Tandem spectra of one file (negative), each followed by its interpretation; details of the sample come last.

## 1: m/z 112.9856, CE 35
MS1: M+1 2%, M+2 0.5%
[(40.0189 : 4)  (41.0029 : 4)  (68.9954 : 100)[CF3-]]
Call: Tentatively Trifluoroacetic acid, O=C(O)C(F)(F)F or a related isomer (C2HF3O2, [M-H]-). Retention 26 s.
Possible structures for C2HF3O2 [M-H]- (probability): Trifluoroacetic acid, O=C(O)C(F)(F)F (0.49) | other (0.51)

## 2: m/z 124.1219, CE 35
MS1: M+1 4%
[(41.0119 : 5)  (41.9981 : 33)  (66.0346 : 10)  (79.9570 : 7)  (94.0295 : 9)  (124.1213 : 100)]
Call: No annotation. Retention 23 s.

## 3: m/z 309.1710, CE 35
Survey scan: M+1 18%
[(51.0091 : 3)  (55.0186 : 5)[C3H3O-]  (59.0135 : 10)[C2H3O2-]  (61.9880 : 8)  (79.9571 : 6)  (85.9886 : 4)  (96.9596 : 41)  (99.0083 : 17)[C4H3O3-]  (101.0605 : 6)[C5H9O2-]  (115.0761 : 4)[C6H11O2-]  (123.9830 : 4)  (129.1683 : 4)  (151.0394 : 32)[C8H7O3-]  (151.0764 : 5)[C9H11O2-]  (152.0836 : 100)[C9H12O2-•]  (161.0965 : 6)[C11H13O-]  (162.1045 : 12)[C11H14O-•]  (179.1070 : 11)[C11H15O2-]  (180.0779 : 4)  (186.1432 : 4)  (190.0991 : 8)  (193.0869 : 7)[C11H13O3-]  (208.1092 : 5)  (209.1538 : 59)[C13H21O2-]  (219.1748 : 8)[C15H23O-]  (252.0988 : 6)  (265.1797 : 10)[C16H25O3-]  (274.3432 : 4)  (309.1706 : 30)[C17H25O5- precursor]]
Call: Likely formula C17H26O5 ([M-H]-, ion C17H25O5-). Retention 26 s.

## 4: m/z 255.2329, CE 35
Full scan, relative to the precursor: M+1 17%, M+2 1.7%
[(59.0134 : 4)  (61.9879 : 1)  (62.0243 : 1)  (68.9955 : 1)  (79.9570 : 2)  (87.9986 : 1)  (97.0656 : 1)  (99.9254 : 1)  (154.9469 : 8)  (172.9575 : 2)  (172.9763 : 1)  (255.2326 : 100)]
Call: The ion is C16H31O2-. Retention 25 s.

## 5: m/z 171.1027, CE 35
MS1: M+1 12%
[(41.0029 : 14)[C2HO-]  (41.9981 : 100)  (43.0185 : 19)[C2H3O-]  (56.9980 : 8)[C2HO2-]  (57.0342 : 8)[C3H5O-]  (59.0134 : 50)[C2H3O2-]  (67.0909 : 4)  (68.9954 : 6)  (71.0499 : 5)[C4H7O-]  (75.0084 : 10)[C2H3O3-]  (75.8733 : 5)  (76.9573 : 5)  (85.8694 : 5)  (89.0240 : 87)[C3H5O3-]  (99.0810 : 21)[C6H11O-]  (100.9878 : 6)  (109.0656 : 9)[C7H9O-]  (111.0811 : 7)[C7H11O-]  (127.0760 : 5)[C7H11O2-]  (127.1125 : 7)[C8H15O-]  (128.9826 : 7)  (131.9630 : 4)  (171.1019 : 19)[C9H15O3- precursor]]
Call: The ion is C9H15O3-. Retention 24 s.

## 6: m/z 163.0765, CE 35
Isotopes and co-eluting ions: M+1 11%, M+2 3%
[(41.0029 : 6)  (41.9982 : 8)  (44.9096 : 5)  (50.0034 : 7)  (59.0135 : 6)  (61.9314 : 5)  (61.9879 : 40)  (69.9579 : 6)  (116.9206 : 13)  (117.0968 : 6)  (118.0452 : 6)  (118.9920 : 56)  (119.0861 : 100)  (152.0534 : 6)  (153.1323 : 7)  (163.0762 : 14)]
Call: The ion is C10H11O2-. Retention 24 s.

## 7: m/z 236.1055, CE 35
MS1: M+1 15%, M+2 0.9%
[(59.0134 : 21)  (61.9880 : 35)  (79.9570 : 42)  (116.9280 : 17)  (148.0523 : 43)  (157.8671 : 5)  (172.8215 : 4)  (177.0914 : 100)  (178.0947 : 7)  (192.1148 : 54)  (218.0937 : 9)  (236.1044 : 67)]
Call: Neutral losses: CO2 to 192.1148. By mass alone: 59.0134 C2H3O2-. Tentative formulas, best first: C9H19NO4P- 0.22. Retention 24 s.

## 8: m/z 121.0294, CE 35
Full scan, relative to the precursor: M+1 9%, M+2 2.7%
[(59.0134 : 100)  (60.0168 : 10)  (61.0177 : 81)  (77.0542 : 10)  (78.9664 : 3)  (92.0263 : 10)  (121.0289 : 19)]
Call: Likely formula C7H6O2 ([M-H]-, ion C7H5O2-). Retention 26 s.

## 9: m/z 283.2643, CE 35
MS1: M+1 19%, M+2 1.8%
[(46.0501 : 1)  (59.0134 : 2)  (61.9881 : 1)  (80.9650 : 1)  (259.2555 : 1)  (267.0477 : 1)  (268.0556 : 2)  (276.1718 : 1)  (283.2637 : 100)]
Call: Best ion formula, uncertain: C18H35O2-. Retention 24 s.

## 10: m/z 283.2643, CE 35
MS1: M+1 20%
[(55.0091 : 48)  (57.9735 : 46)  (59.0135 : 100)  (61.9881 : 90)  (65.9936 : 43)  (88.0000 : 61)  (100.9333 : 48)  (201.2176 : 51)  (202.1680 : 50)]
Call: The ion is C18H35O2-. Much of the strong signal is not assigned to this ion. Retention 25 s.

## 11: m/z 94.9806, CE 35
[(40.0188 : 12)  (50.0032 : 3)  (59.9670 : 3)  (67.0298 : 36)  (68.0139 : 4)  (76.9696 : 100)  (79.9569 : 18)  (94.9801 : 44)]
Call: Likely inorganic or metal-containing ion. Retention 27 s.

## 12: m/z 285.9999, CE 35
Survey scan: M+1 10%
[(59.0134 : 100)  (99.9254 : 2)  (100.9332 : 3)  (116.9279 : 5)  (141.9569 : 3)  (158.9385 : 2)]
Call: By mass alone: 59.0134 C2H3O2-. Tentative formulas, best first: C5H10N3O7P2- 0.10; C7H10Cl2N3O5- 0.09. Retention 26 s.

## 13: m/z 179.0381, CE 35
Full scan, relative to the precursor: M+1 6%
[(59.0134 : 100)[C2H3O2-]  (68.9954 : 6)  (92.0263 : 2)  (108.9902 : 2)]
Call: Best ion formula, uncertain: C6H11O4S-. Retention 24 s.

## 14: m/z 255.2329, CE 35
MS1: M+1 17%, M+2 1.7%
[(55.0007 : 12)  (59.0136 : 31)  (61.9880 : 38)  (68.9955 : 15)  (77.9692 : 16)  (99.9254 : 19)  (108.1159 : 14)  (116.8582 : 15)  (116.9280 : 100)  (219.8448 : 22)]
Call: Best ion formula, uncertain: C16H31O2-. Much of the strong signal is not assigned to this ion. Retention 26 s.

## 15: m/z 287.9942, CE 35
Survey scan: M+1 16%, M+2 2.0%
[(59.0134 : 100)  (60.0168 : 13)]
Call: By mass alone: 59.0134 C2H3O2-. Tentative formulas, best first: C8H8N3O5P2- 0.28. Retention 25 s.

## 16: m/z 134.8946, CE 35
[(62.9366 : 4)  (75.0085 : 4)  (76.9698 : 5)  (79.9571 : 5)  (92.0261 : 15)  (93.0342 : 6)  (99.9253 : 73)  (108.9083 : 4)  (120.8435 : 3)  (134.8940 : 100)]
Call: No confident match or formula. Retention 25 s.

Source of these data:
Organism or sample type: Homo sapiens
Instrument: Thermo Orbitrap Fusion Lumos Tribrid
Study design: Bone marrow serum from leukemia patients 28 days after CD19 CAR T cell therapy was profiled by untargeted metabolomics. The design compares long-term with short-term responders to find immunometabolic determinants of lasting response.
Sample: treatment: CD19 CAR T cell therapy; time: day 28 after CAR T infusion; clinical group: leukemia, short-term responder to CD19 CAR T therapy; material: bone marrow serum; method: HILIC negative
Data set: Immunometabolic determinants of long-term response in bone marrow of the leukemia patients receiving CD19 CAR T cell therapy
